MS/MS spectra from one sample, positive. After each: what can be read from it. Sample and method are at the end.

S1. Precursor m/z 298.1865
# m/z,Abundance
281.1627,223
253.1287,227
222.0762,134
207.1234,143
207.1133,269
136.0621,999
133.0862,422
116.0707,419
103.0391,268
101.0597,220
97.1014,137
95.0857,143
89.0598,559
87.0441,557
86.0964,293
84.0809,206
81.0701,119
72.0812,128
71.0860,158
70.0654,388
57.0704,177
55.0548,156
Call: Losses from the precursor: C2H7N to 253.1287, C3H9NO2 to 207.1234. The ion is C12H28NO7+. A better scan would help confirm this. Estimated probability 0.92. It comes off at 65 s.

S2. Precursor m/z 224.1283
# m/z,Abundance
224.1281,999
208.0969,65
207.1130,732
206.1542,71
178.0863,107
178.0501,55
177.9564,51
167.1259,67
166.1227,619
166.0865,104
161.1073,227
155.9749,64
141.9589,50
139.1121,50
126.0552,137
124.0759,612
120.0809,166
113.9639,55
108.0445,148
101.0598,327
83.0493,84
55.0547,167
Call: Losses from the precursor: C2H6O to 178.0863. Assigned ions: 166.1227 C10H16NO+, 124.0759 C7H10NO+, 120.0809 C8H10N+, 108.0445 C6H6NO+, 101.0598 C5H9O2+, 55.0547 C4H7+. Ion formula probably C12H18NO3+. Estimated probability 0.78. It comes off at 66 s.

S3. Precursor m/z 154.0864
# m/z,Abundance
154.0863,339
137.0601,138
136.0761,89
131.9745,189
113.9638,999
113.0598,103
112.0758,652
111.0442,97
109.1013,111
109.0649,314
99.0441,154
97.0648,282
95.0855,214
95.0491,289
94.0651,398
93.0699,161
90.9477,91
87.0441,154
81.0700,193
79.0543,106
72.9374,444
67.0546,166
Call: Losses from the precursor: NH3 to 137.0601, C2H2O to 112.0758, CH3NO to 109.0649, C2H4O2 to 94.0651. Main product ions: 112.0758 C6H10NO+, 109.0649 C7H9O+, 97.0648 C6H9O+, 95.0855 C7H11+, 95.0491 C6H7O+, 94.0651 C6H8N+. Ion formula probably C8H12NO2+. Estimated probability 0.85. It comes off at 67 s.

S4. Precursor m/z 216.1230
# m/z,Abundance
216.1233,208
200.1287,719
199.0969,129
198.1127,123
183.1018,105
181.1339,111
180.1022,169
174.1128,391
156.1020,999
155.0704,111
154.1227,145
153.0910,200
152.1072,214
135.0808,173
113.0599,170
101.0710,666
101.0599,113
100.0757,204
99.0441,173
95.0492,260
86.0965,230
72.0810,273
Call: Losses from the precursor: 2 H2O to 180.1022, C2H2O to 174.1128, C2H4O2 to 156.1020, CH2O2 + H2O to 152.1072. Peaks explained: 174.1128 C8H16NO3+, 156.1020 C8H14NO2+, 152.1072 C9H14NO+, 95.0492 C6H7O+, 86.0965 C5H12N+, 72.0810 C4H10N+. Likely formula C10H17NO4 ([M+H]+, ion C10H18NO4+). Estimated probability 0.84. It comes off at 68 s.

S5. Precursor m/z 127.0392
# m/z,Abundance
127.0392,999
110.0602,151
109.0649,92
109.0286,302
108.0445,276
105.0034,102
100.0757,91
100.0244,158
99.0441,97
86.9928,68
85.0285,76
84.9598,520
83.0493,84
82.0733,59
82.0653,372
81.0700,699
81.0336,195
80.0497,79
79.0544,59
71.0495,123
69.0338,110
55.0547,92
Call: Losses from the precursor: H2O to 109.0286, CO to 99.0441, CO2 to 83.0493, CH2O2 to 81.0336. Ion formula probably C6H7O3+. A better scan would help confirm this. It comes off at 68 s.

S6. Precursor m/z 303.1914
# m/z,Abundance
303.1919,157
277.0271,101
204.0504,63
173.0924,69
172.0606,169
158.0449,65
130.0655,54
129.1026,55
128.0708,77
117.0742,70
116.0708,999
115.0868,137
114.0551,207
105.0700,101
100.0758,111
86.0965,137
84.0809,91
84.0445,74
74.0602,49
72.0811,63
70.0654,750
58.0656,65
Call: Ion formula probably C14H27N2O5+. Likely class: Carboxylic acids and derivatives. Estimated probability 0.81. It comes off at 68 s.
Possible structures for C14H26N2O5 [M+H]+ (probability): 9-[[(1S)-4-amino-1-carboxybutyl]amino]-9-oxononanoic acid, NCCCC(NC(=O)CCCCCCCC(=O)O)C(=O)O, p=0.20; none of these, p=0.80

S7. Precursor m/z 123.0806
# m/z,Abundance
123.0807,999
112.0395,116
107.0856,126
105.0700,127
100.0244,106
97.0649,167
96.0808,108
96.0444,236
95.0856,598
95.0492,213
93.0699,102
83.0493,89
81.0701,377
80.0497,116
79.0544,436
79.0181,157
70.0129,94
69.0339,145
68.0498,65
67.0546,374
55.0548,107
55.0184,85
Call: Losses from the precursor: H2O to 105.0700, CO to 95.0856, C2H4 to 95.0492, C2H2O to 81.0701. Main product ions: 95.0856 C7H11+, 81.0701 C6H9+, 79.0544 C6H7+, 67.0546 C5H7+. Likely formula C8H10O ([M+H]+, ion C8H11O+). Estimated probability 0.83. It comes off at 69 s.

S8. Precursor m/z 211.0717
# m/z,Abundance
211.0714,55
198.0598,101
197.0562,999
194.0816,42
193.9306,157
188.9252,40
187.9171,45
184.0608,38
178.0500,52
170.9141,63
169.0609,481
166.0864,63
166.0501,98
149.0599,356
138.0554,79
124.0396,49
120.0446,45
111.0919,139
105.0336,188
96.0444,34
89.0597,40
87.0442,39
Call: Losses from the precursor: C2H2O to 169.0609. Assigned ions: 197.0562 C8H9N2O4+, 169.0609 C7H9N2O3+, 111.0919 C6H11N2+, 105.0336 C7H5O+. Likely formula C9H10N2O4 ([M+H]+, ion C9H11N2O4+). Estimated probability 0.78. It comes off at 70 s.

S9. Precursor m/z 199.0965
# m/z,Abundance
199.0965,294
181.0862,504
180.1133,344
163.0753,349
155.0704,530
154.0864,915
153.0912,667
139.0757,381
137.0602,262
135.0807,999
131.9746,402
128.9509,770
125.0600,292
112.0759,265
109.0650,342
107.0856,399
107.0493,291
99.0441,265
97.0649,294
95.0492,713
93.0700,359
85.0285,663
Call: Losses from the precursor: H2O to 181.0862, CH2O2 to 153.0912, C2H4O2 to 139.0757, CH2O2 + H2O to 135.0807. Fragments with one fitting formula: 154.0864 C8H12NO2+, 153.0912 C9H13O2+, 135.0807 C9H11O+, 95.0492 C6H7O+, 85.0285 C4H5O2+. It comes off at 70 s.

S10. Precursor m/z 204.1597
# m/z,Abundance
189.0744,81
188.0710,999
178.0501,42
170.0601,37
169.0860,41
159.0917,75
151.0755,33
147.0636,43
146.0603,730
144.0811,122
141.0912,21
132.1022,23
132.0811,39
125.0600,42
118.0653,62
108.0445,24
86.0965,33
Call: No confident match or formula. It comes off at 72 s.

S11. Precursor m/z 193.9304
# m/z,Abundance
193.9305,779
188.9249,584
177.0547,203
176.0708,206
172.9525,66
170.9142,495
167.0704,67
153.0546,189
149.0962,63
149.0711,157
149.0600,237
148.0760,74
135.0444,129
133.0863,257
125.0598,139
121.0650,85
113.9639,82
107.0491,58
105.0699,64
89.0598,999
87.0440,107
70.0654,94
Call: Unknown. It comes off at 72 s.

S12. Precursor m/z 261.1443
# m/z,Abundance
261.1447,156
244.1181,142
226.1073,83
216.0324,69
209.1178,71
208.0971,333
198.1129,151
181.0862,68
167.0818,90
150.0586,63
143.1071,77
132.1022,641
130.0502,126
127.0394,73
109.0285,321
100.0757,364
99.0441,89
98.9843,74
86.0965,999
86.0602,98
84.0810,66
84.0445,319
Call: Losses from the precursor: NH3 to 244.1181, C5H7NO3 to 132.1022. Fragment formulas: 208.0971 C11H14NO3+, 132.1022 C6H14NO2+, 109.0285 C6H5O2+, 100.0757 C5H10NO+, 86.0965 C5H12N+, 84.0445 C4H6NO+. [M+H]+ of C11H20N2O5; a weak lead is gamma-Glutamylleucine, CC(C)CC(NC(=O)CCC(N)C(=O)O)C(=O)O or something close to it. Likely class: Carboxylic acids and derivatives. Estimated probability 0.60. It comes off at 72 s.
Possible structures for C11H20N2O5 [M+H]+ (probability): gamma-Glutamylleucine, CC(C)CC(NC(=O)CCC(N)C(=O)O)C(=O)O, p=0.25; gamma-Glu-Ile, CCC(C)C(NC(=O)CCC(N)C(=O)O)C(=O)O, p=0.07; none of these, p=0.68

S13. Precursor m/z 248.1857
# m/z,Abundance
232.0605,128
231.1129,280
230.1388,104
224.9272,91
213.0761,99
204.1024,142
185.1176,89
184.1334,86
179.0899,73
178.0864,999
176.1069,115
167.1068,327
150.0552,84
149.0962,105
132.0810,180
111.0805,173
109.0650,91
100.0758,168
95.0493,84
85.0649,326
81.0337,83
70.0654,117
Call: Assigned ions: 185.1176 C10H17O3+, 167.1068 C10H15O2+, 149.0962 C10H13O+, 111.0805 C7H11O+, 109.0650 C7H9O+, 85.0649 C5H9O+. Likely formula C12H22O4 ([M+NH4]+, ion C12H26NO4+). It comes off at 73 s.

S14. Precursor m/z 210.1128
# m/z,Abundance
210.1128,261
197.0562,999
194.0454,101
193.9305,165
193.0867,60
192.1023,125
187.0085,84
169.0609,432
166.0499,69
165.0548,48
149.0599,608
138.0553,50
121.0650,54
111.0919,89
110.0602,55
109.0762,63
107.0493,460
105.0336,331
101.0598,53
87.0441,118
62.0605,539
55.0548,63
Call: Losses from the precursor: H2O to 192.1023. Fragment formulas: 149.0599 C9H9O2+, 107.0493 C7H7O+, 62.0605 C2H8NO+. The ion is C11H16NO3+. Estimated probability 0.99. It comes off at 73 s.
Possible structures for C11H15NO3 [M+H]+ (probability): NCCOC(=O)CCc1ccccc1O, p=0.06; N-(2-hydroxyethyl)-3-(4-hydroxyphenyl)propanamide, O=C(CCc1ccc(O)cc1)NCCO, p=0.05; N-(2-hydroxyethyl)-3-(2-hydroxyphenyl)propanamide, O=C(CCc1ccccc1O)NCCO, p=0.04; none of these, p=0.85

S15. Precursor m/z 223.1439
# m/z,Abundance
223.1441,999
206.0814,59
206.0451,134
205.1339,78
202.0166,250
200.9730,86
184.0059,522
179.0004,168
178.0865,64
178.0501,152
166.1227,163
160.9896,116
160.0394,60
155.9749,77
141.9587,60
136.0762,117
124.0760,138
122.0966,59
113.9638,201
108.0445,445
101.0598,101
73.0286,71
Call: Losses from the precursor: H2O to 205.1339, C2H7N to 178.0865. Assigned ions: 205.1339 C12H17N2O+, 166.1227 C10H16NO+, 136.0762 C8H10NO+, 124.0760 C7H10NO+, 108.0445 C6H6NO+, 101.0598 C5H9O2+. Ion formula probably C12H19N2O2+. It comes off at 73 s.

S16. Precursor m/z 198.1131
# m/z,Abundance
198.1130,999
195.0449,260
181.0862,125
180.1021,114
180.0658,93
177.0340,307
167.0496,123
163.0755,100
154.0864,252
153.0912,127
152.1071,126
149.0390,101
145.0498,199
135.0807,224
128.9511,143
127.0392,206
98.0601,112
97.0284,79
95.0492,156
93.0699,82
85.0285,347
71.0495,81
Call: Losses from the precursor: NH3 to 181.0862, H2O to 180.1021, CH3NO to 153.0912, CH2O2 to 152.1071. Fragments with one fitting formula: 154.0864 C8H12NO2+, 135.0807 C9H11O+, 127.0392 C6H7O3+, 95.0492 C6H7O+, 85.0285 C4H5O2+. It comes off at 74 s.

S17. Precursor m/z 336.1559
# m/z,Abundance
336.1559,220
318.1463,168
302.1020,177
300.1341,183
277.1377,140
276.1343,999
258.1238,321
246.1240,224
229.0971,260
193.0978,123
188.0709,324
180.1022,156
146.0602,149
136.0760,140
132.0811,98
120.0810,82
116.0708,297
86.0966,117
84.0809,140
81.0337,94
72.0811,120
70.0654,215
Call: Losses from the precursor: H2O to 318.1463, 2 H2O to 300.1341, C2H4O2 to 276.1343. Likely formula C16H21N3O5 ([M+H]+, ion C16H22N3O5+). A better scan would help confirm this. Estimated probability 0.85. It comes off at 75 s.

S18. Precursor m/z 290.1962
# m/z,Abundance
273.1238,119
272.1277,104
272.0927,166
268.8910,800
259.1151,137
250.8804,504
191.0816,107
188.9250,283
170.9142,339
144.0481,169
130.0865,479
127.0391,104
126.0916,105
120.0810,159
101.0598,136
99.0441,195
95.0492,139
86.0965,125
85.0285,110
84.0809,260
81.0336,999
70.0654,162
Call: Main product ions: 130.0865 C6H12NO2+, 81.0336 C5H5O+. Ion formula probably C14H28NO5+. Estimated probability 0.83. It comes off at 75 s.

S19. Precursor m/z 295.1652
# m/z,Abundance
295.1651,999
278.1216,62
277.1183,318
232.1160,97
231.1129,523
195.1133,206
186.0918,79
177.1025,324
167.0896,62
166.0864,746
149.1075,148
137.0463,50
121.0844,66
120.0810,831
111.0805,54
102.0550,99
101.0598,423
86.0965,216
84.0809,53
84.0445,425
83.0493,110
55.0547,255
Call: Losses from the precursor: C6H10O4 to 149.1075. [M+H]+ of C15H22N2O4; a weak lead is H-Leu-Tyr-OH, CC(C)CC(N)C(=O)NC(Cc1ccc(O)cc1)C(=O)O or something close to it. Likely class: Carboxylic acids and derivatives. A better scan would help confirm this. Estimated probability 0.63. It comes off at 75 s.
Possible structures for C15H22N2O4 [M+H]+ (probability): Ile-Tyr, CCC(C)C(N)C(=O)NC(Cc1ccc(O)cc1)C(=O)O, p=0.06; H-Leu-Tyr-OH, CC(C)CC(N)C(=O)NC(Cc1ccc(O)cc1)C(=O)O, p=0.04; none of these, p=0.90

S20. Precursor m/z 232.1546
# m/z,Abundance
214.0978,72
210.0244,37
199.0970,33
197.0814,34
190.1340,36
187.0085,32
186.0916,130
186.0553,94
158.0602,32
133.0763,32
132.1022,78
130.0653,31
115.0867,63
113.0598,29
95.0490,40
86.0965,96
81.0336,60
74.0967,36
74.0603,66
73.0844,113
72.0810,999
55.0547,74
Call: The ion is C11H22NO4+. Likely class: Carboxylic acids and derivatives. A better scan would help confirm this. Estimated probability 0.98. It comes off at 76 s.

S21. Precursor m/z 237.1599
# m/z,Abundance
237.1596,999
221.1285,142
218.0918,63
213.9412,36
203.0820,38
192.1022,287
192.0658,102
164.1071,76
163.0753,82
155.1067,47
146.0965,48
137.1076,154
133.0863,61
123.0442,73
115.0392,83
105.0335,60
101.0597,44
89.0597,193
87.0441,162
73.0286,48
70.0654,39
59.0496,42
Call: Losses from the precursor: C2H7N to 192.1022, C3H9NO2 to 146.0965. Fragment formulas: 192.1022 C11H14NO2+, 137.1076 C8H13N2+, 87.0441 C4H7O2+. Likely formula C13H17NO2 ([M+NH4]+, ion C13H21N2O2+). Estimated probability 0.81. It comes off at 76 s.

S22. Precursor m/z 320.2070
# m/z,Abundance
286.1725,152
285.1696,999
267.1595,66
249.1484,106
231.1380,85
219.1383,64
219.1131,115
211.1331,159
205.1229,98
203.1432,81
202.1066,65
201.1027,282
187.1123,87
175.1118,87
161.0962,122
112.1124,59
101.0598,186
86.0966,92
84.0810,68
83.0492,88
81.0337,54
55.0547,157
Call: Losses from the precursor: H2O + NH3 to 285.1696. Fragment formulas: 285.1696 C15H25O5+, 101.0598 C5H9O2+. Likely formula C15H26O6 ([M+NH4]+, ion C15H30NO6+). Estimated probability 0.83. It comes off at 77 s.

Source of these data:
Sample origin: Homo sapiens
MS platform: Q Exactive
Study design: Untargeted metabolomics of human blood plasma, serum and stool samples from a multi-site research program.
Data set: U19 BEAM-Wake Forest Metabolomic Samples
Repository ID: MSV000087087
